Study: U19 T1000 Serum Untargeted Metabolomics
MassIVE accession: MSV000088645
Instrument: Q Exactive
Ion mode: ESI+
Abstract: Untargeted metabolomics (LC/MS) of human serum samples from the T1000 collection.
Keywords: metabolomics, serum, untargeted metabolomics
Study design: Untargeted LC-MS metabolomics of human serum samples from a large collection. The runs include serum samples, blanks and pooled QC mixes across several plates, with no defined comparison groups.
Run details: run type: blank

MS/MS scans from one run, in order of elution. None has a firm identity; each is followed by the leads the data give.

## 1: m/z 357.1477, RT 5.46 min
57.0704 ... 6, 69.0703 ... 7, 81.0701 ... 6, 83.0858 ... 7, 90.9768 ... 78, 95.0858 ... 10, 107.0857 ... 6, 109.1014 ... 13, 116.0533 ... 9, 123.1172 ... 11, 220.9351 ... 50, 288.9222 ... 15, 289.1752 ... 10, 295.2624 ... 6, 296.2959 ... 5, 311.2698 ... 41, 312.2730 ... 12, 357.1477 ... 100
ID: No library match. Formula: undetermined. By mass alone: 123.1172 C9H15+, 109.1014 C8H13+, 107.0857 C8H11+, 95.0858 C7H11+, 83.0858 C6H11+, 81.0701 C6H9+, 69.0703 C5H9+, 57.0704 C4H9+.

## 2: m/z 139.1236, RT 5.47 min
56.9428 ... 2, 56.9654 ... 5, 70.0655 ... 5 "C4H8N+ (loss of C4H7N)", 72.9375 ... 3, 74.0968 ... 11 "C4H12N+ (loss of C4H3N)", 96.0810 ... 2 "C6H10N+ (loss of C2H5N)", 97.0650 ... 1, 97.0763 ... 7 "C5H9N2+ (loss of C3H6)", 98.0966 ... 10 "C6H12N+ (loss of C2H3N)", 111.0555 ... 3, 111.0921 ... 7 "C6H11N2+ (loss of C2H4)", 111.9686 ... 2, 112.0591 ... 2, 113.9641 ... 8, 116.9722 ... 4, 125.1077 ... 2 "C7H13N2+ (loss of CH2)", 131.9746 ... 2, 139.1235 ... 100 "precursor"
ID: Ion formula probably C8H15N2+. This scan alone may not settle the call. Confidence 0.78.

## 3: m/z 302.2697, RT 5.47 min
57.0704 ... 9 "C4H9+", 69.0703 ... 4, 71.0859 ... 4 "C5H11+", 72.0448 ... 18 "C3H6NO+", 81.0700 ... 2, 85.1014 ... 4 "C6H13+", 88.0758 ... 8 "C4H10NO+", 90.9767 ... 9, 95.0856 ... 7 "C7H11+", 106.0865 ... 7 "C4H12NO2+ (loss of C13H24O)", 121.1016 ... 3, 212.2381 ... 13 "C14H30N+ (loss of C3H6O3)", 230.2483 ... 2, 240.2327 ... 100 "C15H30NO+ (loss of C2H6O2)", 241.2361 ... 17, 274.2744 ... 13 "C16H36NO2+ (loss of CO)", 284.2946 ... 5, 302.2698 ... 4 "precursor"
ID: Ion C17H36NO3+, likely [M+H]+ of C17H35NO3; structure open. Confidence 0.88.

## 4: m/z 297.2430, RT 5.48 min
57.0704 ... 38 "C4H9+", 69.0703 ... 45 "C5H9+", 73.0400 ... 77, 81.0702 ... 37 "C6H9+", 83.0858 ... 64 "C6H11+", 88.0219 ... 37, 95.0857 ... 54 "C7H11+", 97.1014 ... 48 "C7H13+", 109.1015 ... 41 "C8H13+ (loss of C10H20O3)", 111.1171 ... 30 "C8H15+ (loss of C10H18O3)", 116.0532 ... 100, 121.1016 ... 26 "C9H13+ (loss of C9H20O3)", 123.1171 ... 31 "C9H15+ (loss of C9H18O3)", 135.1172 ... 23 "C10H15+ (loss of C8H18O3)", 148.0251 ... 25, 258.2430 ... 68, 279.2321 ... 57 "C18H31O2+ (loss of H2O)", 297.2411 ... 25 "precursor"
ID: Ion formula C18H33O3+; adduct and structure open. Confidence 1.00.

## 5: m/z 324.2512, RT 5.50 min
55.0547 ... 4 "C4H7+", 57.0704 ... 11 "C4H9+", 60.0449 ... 6 "C2H6NO+", 69.0703 ... 18 "C5H9+", 71.0859 ... 8 "C5H11+", 81.0701 ... 5 "C6H9+", 83.0858 ... 16 "C6H11+", 85.1013 ... 7 "C6H13+", 95.0856 ... 6 "C7H11+", 97.1015 ... 15 "C7H13+", 109.1015 ... 7 "C8H13+", 111.1172 ... 9 "C8H15+", 123.1171 ... 5 "C9H15+", 179.0860 ... 21, 207.1175 ... 5, 282.3157 ... 10, 283.3184 ... 4, 324.2513 ... 100 "precursor"
ID: Ion formula probably C17H35NNaO3+. This ion alone may not settle the call. Confidence 0.82.

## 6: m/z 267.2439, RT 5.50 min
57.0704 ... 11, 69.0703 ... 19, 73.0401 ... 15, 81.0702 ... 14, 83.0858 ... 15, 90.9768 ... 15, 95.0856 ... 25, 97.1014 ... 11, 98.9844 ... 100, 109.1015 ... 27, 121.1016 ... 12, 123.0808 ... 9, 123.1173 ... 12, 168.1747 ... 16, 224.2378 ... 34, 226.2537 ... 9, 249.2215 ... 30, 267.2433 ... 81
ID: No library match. Formula: undetermined. Mass differences fit HNCO to 224.2378. By mass alone: 168.1747 C11H22N+, 123.1173 C9H15+, 123.0808 C8H11O+, 121.1016 C9H13+, 109.1015 C8H13+, 97.1014 C7H13+, 95.0856 C7H11+, 83.0858 C6H11+, 81.0702 C6H9+, 73.0401 C2H5N2O+, 69.0703 C5H9+, 57.0704 C4H9+.

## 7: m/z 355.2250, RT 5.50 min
55.0548 ... 34 "C4H7+", 57.0705 ... 58 "C4H9+", 69.0704 ... 10 "C5H9+", 83.0858 ... 38 "C6H11+", 90.9768 ... 63, 95.0857 ... 12 "C7H11+", 97.1016 ... 8 "C7H13+", 98.9843 ... 31 "H4O4P+", 101.0964 ... 34 "C6H13O+", 109.1015 ... 23 "C8H13+", 123.1174 ... 11 "C9H15+", 142.9393 ... 9, 143.0110 ... 17 "C2H8O5P+", 199.0737 ... 100 "C6H16O5P+ (loss of C10H20O)", 220.9350 ... 30, 255.1362 ... 19 "C10H24O5P+ (loss of C6H12O)", 288.9226 ... 15, 299.1629 ... 10 "C12H28O6P+ (loss of C4H8)"
ID: Ion C16H36O6P+, likely [M+H]+ of C16H35O6P; structure open. Confidence 0.87.
Ranked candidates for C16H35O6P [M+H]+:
- CCCCOCCOP(=O)(OCCCC)OCCOCCCC (in silico), p=0.21
- none of these, p=0.79

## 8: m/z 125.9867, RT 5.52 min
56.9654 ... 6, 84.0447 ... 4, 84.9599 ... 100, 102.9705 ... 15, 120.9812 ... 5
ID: Likely calcium adduct ion: CaC3H4NO2+. Confidence 0.65.

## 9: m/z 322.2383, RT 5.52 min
57.0704 ... 66 "C4H9+", 69.0703 ... 19 "C5H9+", 71.0859 ... 60 "C5H11+", 73.0400 ... 15, 83.0858 ... 19 "C6H11+", 85.1014 ... 48 "C6H13+", 89.0599 ... 100, 95.0857 ... 15 "C7H11+", 97.1014 ... 13 "C7H13+", 109.1015 ... 16 "C8H13+", 123.0807 ... 19 "C8H11O+ (loss of C11H21NO2)", 123.1171 ... 17 "C9H15+ (loss of C10H17NO3)", 133.0864 ... 16, 151.0968 ... 67, 281.2592 ... 88, 282.2626 ... 19, 305.2693 ... 20, 322.2363 ... 22 "precursor"
ID: Ion C19H32NO3+, likely [M+NH4]+ of C19H28O3; structure open. Confidence 0.87.

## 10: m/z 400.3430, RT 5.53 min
57.0705 ... 50 "C4H9+", 89.0599 ... 58, 93.0701 ... 8 "C7H9+", 95.0857 ... 6 "C7H11+", 109.1016 ... 4 "C8H13+", 121.0651 ... 63 "C8H9O+", 123.1171 ... 5 "C9H15+", 133.0864 ... 27, 147.0808 ... 8 "C10H11O+", 165.0914 ... 37 "C10H13O2+", 166.0944 ... 4, 209.1177 ... 12 "C12H17O3+ (loss of C11H29NO)", 233.1904 ... 5, 271.1544 ... 100, 272.1577 ... 17, 277.2170 ... 4, 283.2634 ... 9 "C18H35O2+ (loss of C5H11NO2)", 383.2798 ... 8
ID: Ion formula C23H46NO4+; adduct and structure open. This scan alone may not settle the call. Confidence 0.94.

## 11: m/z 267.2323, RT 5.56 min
57.0704 ... 26 "C4H9+", 69.0703 ... 29 "C5H9+ (loss of C12H22O2)", 73.0400 ... 28, 81.0702 ... 18 "C6H9+ (loss of C11H22O2)", 83.0858 ... 35 "C6H11+ (loss of C11H20O2)", 85.0650 ... 23 "C5H9O+ (loss of C12H22O)", 90.9768 ... 28, 95.0856 ... 37 "C7H11+ (loss of C10H20O2)", 98.9843 ... 100, 107.0857 ... 25 "C8H11+ (loss of C9H20O2)", 109.1015 ... 67 "C8H13+ (loss of C9H18O2)", 121.1017 ... 26 "C9H13+ (loss of C8H18O2)", 123.1172 ... 31 "C9H15+ (loss of C8H16O2)", 135.1172 ... 29 "C10H15+ (loss of C7H16O2)", 137.0965 ... 16 "C9H13O+ (loss of C8H18O)", 211.0970 ... 26, 226.2533 ... 20, 249.2216 ... 91 "C17H29O+ (loss of H2O)"
ID: Ion C17H31O2+, likely [M+H]+ of C17H30O2; structure open. Confidence 0.77.

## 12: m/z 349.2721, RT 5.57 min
74.0968 ... 10, 80.9482 ... 3, 89.0599 ... 8, 90.9768 ... 14, 91.8906 ... 3, 95.0857 ... 5 "C7H11+", 107.0858 ... 3 "C8H11+", 123.0807 ... 3 "C8H11O+", 124.0397 ... 5, 142.1525 ... 3, 147.0656 ... 4, 151.0968 ... 5, 152.1004 ... 3, 227.2008 ... 4 "C14H27O2+ (loss of C6H11NaO)", 291.2297 ... 56 "C17H32NaO2+ (loss of C3H6O)", 292.2336 ... 14, 347.3888 ... 3, 349.2717 ... 100 "precursor"
ID: Ion formula probably C20H38NaO3+. This ion alone may not settle the call. Confidence 0.79.

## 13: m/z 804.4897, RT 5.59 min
87.0443 ... 9 "C4H7O2+", 89.0599 ... 73, 91.8902 ... 10, 91.8929 ... 9, 105.0701 ... 100 "C8H9+", 118.9332 ... 6, 121.0651 ... 11 "C8H9O+", 133.0864 ... 37, 177.1128 ... 8, 225.1279 ... 19 "C16H17O+", 253.8481 ... 7, 263.8907 ... 6, 269.1538 ... 6 "C18H21O2+", 373.2171 ... 8 "C26H29O2+", 471.0874 ... 7, 501.2391 ... 7, 559.5047 ... 7, 780.5399 ... 6
ID: Ion formula probably C44H70NO12+. Confidence 0.76.

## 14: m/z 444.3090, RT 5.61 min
55.0548 ... 22 "C4H7+", 57.0704 ... 50 "C4H9+", 59.0497 ... 4, 74.0967 ... 3, 83.0858 ... 23 "C6H11+", 90.9768 ... 3, 98.9844 ... 8 "H4O4P+", 101.0963 ... 28 "C6H13O+", 125.0003 ... 5 "C2H6O4P+", 143.0107 ... 12 "C2H8O5P+", 185.1156 ... 5, 199.0736 ... 100 "C6H16O5P+", 200.0769 ... 6, 299.1622 ... 61 "C12H28O6P+ (loss of C8H19NO)", 300.1658 ... 9, 333.1310 ... 6, 399.2513 ... 33 "C18H40O7P+ (loss of C2H7N)", 400.2547 ... 8
ID: Ion C20H47NO7P+, likely [M+NH4]+ of C20H43O7P; structure open. Confidence 0.87.

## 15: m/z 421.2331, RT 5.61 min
57.0704 ... 14 "C4H9+", 80.9481 ... 35, 89.0599 ... 24 "C4H9O2+", 90.9767 ... 57, 95.0858 ... 17 "C7H11+", 109.1015 ... 25 "C8H13+", 127.1121 ... 20 "C8H15O+", 133.0862 ... 13 "C6H13O3+", 146.9822 ... 59 "C2H5NaO4P+", 149.0237 ... 76, 158.9643 ... 14, 167.0345 ... 14, 195.1231 ... 19, 211.2059 ... 27 "C14H27O+", 216.9231 ... 21, 221.0553 ... 15 "C6H15NaO5P+", 321.1437 ... 34 "C12H27NaO6P+ (loss of C6H12O)", 421.2330 ... 100 "precursor"
ID: Ion C18H39NaO7P+, likely [M+Na]+ of C18H39O7P; structure open. This scan alone may not settle the call. Confidence 0.90.
Ranked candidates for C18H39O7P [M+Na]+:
- Tri(butoxyethyl)phosphate, CCCCOCCOP(=O)(OCCOCCCC)OCCOCCCC, p=0.14
- none of these, p=0.86
